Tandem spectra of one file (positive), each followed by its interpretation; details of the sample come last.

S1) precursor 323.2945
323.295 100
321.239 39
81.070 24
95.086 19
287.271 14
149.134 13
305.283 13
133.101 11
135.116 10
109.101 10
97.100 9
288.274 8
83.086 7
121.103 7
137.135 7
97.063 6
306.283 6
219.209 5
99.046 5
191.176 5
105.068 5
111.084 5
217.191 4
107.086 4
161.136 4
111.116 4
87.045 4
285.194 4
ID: The ion is C21H39O2+. A better scan would help confirm this. It comes off at 394 s.

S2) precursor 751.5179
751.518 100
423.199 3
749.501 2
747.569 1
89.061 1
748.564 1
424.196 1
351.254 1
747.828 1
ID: Ion formula probably C37H76NaO13+. Another ion of the same compound would help confirm this. It comes off at 383 s.

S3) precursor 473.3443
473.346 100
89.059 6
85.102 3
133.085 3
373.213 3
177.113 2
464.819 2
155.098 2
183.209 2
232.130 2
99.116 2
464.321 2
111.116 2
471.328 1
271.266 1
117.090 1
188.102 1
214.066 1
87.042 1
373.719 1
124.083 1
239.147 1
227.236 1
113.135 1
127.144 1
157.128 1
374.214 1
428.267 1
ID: C24H50NaO7+; most likely C24H50O7 as [M+Na]+. No structure assigned. It comes off at 392 s.

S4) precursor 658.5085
658.510 100 C33H72NO11+ precursor
355.282 22 C21H39O4+
89.059 19 C4H9O2+
133.085 17 C6H13O3+
641.484 14 C33H69O11+
177.112 6 C8H17O4+
642.486 5
85.101 4 C6H13+
356.284 3
655.403 3
99.117 2 C7H15+
221.134 2
271.264 2 C17H35O2+
459.277 2 C20H43O11+
127.147 2
134.089 1
183.208 1
315.292 1
325.209 1
113.134 1
141.167 1
643.484 1
353.223 1
117.090 1 C6H13O2+
91.075 1 C4H11O2+
227.239 1
321.244 1
353.187 1
ID: [M+NH4]+ of C33H68O11; a weak lead is C13-Alcohol-10-ethoxylate, CCCCCCCCCCCCCOCCOCCOCCOCCOCCOCCOCCOCCOCCOCCO or something close to it. Likely class: Organooxygen compounds. (p = 0.51). It comes off at 395 s.
Ranked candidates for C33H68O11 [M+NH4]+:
  C13-Alcohol-10-ethoxylate, CCCCCCCCCCCCCOCCOCCOCCOCCOCCOCCOCCOCCOCCOCCO 40%
  CC(C)CCCCCCCCCCOCCOCCOCCOCCOCCOCCOCCOCCOCCOCCO 7%
  not listed 53%

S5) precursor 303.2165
89.023 100 C3H5O3+
145.085 87 C7H13O3+
201.148 14 C11H21O3+
146.089 8
219.157 4
173.082 3
147.088 3
163.091 2
90.028 2
117.017 2
202.151 2
145.049 2
229.132 1
127.065 1
107.070 1
88.988 1
206.206 1
201.118 1
ID: [M+H]+ of C16H30O5, probably dibutyl 2-butoxybutanedioate, CCCCOC(=O)CC(OCCCC)C(=O)OCCCC. (p = 0.72). It comes off at 396 s.
Ranked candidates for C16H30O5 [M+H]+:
  dibutyl 2-butoxybutanedioate, CCCCOC(=O)CC(OCCCC)C(=O)OCCCC 72%
  bis(2-methylpropyl) 2-(2-methylpropoxy)butanedioate, CC(C)COC(=O)CC(OCC(C)C)C(=O)OCC(C)C 3%
  not listed 25%

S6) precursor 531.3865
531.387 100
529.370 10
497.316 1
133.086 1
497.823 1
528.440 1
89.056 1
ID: Ion formula probably C27H56NaO8+. Another ion of the same compound would help confirm this. It comes off at 384 s.

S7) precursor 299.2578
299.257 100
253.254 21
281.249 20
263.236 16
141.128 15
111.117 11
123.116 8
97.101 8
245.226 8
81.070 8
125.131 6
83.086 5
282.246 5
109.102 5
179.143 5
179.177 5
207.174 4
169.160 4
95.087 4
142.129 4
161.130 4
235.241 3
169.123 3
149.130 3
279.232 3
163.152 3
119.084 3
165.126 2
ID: The ion is C18H35O3+. A better scan would help confirm this. It comes off at 392 s.

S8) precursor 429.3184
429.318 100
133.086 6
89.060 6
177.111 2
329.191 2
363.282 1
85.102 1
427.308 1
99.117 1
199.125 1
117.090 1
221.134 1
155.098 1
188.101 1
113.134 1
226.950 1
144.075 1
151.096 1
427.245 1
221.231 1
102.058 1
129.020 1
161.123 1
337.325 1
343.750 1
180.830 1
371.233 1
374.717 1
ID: Ion formula probably C22H46NaO6+. A better scan would help confirm this. It comes off at 393 s.

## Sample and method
Organism: Homo sapiens
Mass spectrometer: maXis
Study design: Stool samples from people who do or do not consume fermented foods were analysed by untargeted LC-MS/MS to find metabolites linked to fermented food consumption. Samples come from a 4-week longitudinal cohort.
Material: feces
Study: Danone fermentation study
Keywords: fecal, fermentation, fermented foods
